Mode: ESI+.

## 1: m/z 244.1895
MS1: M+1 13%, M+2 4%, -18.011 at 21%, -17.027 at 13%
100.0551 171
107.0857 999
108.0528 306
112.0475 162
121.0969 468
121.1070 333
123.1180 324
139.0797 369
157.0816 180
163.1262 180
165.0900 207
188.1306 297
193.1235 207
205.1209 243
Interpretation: Best ion formula, uncertain: C13H26NO3+. This scan alone may not settle the call. Some main peaks are unassigned, so the spectrum may be mixed. It comes off at 2.9 min. Collision energy 20.

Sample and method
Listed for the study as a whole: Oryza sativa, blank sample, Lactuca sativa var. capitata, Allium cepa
MS platform: Waters Xevo G2 Q-Tof
Sample metadata: tissue: caryopsis; cultivar: Gohyakumangoku; organism: Oryza sativa
Study: Food lipidomics for 155 agricultural plant products
